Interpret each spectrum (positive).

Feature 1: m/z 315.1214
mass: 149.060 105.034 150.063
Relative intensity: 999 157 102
assignment: [C9H9O2+] [C7H5O+ benzoyl] -
Result: Likely Diethylene glycol dibenzoate, O=C(OCCOCCOC(=O)c1ccccc1)c1ccccc1 (C18H18O5, [M+H]+). Estimated probability 0.84. Eluted at 0.6 min.
Structure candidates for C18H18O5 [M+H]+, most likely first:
Diethylene glycol dibenzoate, O=C(OCCOCCOC(=O)c1ccccc1)c1ccccc1 0.84
other 0.16

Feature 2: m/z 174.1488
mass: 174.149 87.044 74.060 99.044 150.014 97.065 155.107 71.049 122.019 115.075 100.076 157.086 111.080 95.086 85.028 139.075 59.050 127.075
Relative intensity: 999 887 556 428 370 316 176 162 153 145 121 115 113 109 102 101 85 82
assignment: [precursor] [C4H7O2+ (loss of C5H13N)] [C3H8NO+] - - [C6H9O+ (loss of C3H11NO)] - [C4H7O+] - [C6H11O2+ (loss of C3H9N)] [C5H10NO+ (loss of C4H10O)] - [C7H11O+ (loss of C2H9NO)] [C7H11+ (loss of C2H9NO2)] [C4H5O2+ (loss of C5H15N)] - [C3H7O+] -
Result: [M+H]+ of C9H19NO2; best candidate, uncertain: CC1(C)CC(O)CC(C)(C)N1O. Estimated probability 0.54. Eluted at 0.6 min.
Structure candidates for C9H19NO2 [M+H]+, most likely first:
CC1(C)CC(O)CC(C)(C)N1O 0.54
3,3,7,7-tetramethyloxazepan-5-ol, CC1(C)CC(O)CC(C)(C)ON1 0.03
other 0.43

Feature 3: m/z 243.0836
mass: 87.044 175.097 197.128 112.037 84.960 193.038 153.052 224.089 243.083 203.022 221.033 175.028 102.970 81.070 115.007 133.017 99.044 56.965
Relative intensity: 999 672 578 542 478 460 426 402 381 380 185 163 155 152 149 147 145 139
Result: Ion formula probably C9H16NaO6+. This ion alone may not settle the call. Eluted at 0.6 min.

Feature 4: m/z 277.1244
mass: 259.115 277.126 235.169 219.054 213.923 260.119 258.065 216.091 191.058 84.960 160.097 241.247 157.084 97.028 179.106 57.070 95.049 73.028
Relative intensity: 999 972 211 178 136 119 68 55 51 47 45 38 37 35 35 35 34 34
assignment: [C10H20NaO6+ (loss of H2O)] [precursor] - - - - - - - - - - - - - - - -
Result: C10H22NaO7+; most likely C10H22O7 as [M+Na]+. No structure assigned. A better scan would help confirm this. Estimated probability 0.72. Eluted at 0.7 min.

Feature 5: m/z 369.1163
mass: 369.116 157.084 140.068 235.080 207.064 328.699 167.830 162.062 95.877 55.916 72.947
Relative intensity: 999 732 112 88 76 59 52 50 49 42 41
assignment: [precursor] [C6H14NaO3+] - [C7H16NaO7+] [C9H12NaO4+] - - - - - -
Result: C15H22NaO9+; most likely C15H22O9 as [M+Na]+. No structure assigned. A better scan would help confirm this. Estimated probability 0.80. Eluted at 0.7 min.

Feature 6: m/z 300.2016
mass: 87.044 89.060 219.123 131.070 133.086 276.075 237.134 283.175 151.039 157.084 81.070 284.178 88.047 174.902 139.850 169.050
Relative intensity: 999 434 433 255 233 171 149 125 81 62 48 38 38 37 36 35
assignment: [C4H7O2+] [C4H9O2+] [C10H19O5+ (loss of C2H11NO2)] [C6H11O3+] [C6H13O3+] - [C10H21O6+ (loss of C2H9NO)] [C12H27O7+ (loss of NH3)] - - [C6H9+] - - - - -
Result: [M+NH4]+ of C12H26O7; best candidate, uncertain: Hexaethylene glycol, OCCOCCOCCOCCOCCOCCO. Estimated probability 0.58. Eluted at 0.7 min.
Structure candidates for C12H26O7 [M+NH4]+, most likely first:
Hexaethylene glycol, OCCOCCOCCOCCOCCOCCO 0.58
other 0.42

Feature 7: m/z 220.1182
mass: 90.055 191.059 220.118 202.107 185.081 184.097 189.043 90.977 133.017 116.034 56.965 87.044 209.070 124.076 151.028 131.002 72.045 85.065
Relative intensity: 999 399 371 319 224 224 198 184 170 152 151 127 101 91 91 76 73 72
assignment: [C3H8NO2+] - [precursor] [C9H16NO4+ (loss of H2O)] [C9H13O4+ (loss of H2O + NH3)] [C9H14NO3+ (loss of 2 H2O)] - - - [C4H6NO3+] - [C4H7O2+] - [C7H10NO+ (loss of C2H8O4)] - - [C3H6NO+] [C5H9O+]
Result: [M+H]+ of C9H17NO5; best candidate, uncertain: pantothenic acid, CC(C)(CO)C(O)C(=O)NCCC(=O)O. Estimated probability 0.58. Eluted at 0.7 min.
Structure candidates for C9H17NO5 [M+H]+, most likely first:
pantothenic acid, CC(C)(CO)C(O)C(=O)NCCC(=O)O 0.58
other 0.42

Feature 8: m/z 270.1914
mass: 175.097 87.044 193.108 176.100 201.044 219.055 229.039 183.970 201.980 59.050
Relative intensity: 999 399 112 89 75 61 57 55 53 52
assignment: [C8H15O4+ (loss of C3H13NO2)] [C4H7O2+] [C8H17O5+ (loss of C3H11NO)] - - - - - - [C3H7O+]
Result: Ion formula probably C11H28NO6+. Estimated probability 0.51. Eluted at 0.7 min.

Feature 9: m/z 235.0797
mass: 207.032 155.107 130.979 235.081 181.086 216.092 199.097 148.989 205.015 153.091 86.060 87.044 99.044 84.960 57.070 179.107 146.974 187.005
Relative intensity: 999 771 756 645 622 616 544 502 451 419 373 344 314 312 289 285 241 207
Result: Ion formula probably C8H12N4NaO3+. This ion alone may not settle the call. Eluted at 0.7 min.

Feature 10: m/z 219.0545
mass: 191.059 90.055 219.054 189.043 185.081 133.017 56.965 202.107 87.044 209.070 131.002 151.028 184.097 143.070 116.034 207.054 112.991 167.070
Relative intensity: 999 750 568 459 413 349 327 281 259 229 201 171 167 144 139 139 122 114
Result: Likely calcium adduct ion: CaC7H15O5+. A better scan would help confirm this. Estimated probability 0.95. Eluted at 0.7 min.

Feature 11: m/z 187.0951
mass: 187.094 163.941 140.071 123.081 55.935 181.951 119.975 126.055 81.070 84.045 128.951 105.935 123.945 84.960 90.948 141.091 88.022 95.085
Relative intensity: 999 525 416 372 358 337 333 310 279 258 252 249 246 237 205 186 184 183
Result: Precursor loses CH2O2 to 141.091. By mass alone: 140.071 C7H10NO2+, 126.055 C6H8NO2+, 123.081 C8H11O+, 95.085 C7H11+, 81.070 C6H9+. No confident formula. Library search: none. Eluted at 0.7 min.

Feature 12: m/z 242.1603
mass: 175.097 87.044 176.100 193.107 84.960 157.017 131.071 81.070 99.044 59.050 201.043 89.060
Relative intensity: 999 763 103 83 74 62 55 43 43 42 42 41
assignment: [C8H15O4+ (loss of CH9NO2)] [C4H7O2+] - [C8H17O5+ (loss of CH7NO)] - - [C6H11O3+] [C6H9+] [C5H7O2+] [C3H7O+] - [C4H9O2+]
Result: C9H24NO6+; most likely C9H20O6 as [M+NH4]+. No structure assigned. Estimated probability 0.78. Eluted at 0.7 min.

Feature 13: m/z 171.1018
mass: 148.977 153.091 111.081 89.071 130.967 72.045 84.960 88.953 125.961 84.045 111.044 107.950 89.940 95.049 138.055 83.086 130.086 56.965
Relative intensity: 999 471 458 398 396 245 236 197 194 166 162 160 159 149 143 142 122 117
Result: The ion is C9H15O3+. A better scan would help confirm this. Much of the strong signal is not assigned to this ion. Eluted at 0.7 min.

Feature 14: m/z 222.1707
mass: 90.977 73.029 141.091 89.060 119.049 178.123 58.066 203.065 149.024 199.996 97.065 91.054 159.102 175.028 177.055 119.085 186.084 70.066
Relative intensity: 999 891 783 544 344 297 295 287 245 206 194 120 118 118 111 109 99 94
assignment: - [C3H5O2+] [C8H13O2+ (loss of C2H11NO2)] [C4H9O2+] - - - - - - [C6H9O+] [C7H7+] [C8H15O3+ (loss of C2H9NO)] - - [C9H11+] - -
Result: Ion formula probably C10H24NO4+. Estimated probability 0.79. Eluted at 0.7 min.

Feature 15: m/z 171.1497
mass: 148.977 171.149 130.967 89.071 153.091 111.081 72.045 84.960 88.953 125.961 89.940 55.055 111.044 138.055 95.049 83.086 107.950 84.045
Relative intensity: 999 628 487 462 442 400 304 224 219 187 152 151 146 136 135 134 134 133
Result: Ion formula probably C9H19N2O+. A better scan would help confirm this. Much of the strong signal is not assigned to this ion. Eluted at 0.7 min.

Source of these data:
Species: Homo sapiens
Mass spectrometer: Q Exactive
Method: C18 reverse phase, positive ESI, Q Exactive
Time: day 3
Material: oral cavity swab
Extract: ethanol-water (9:1)
Tags: SEED, untargeted metabolomics, fecal
Accession: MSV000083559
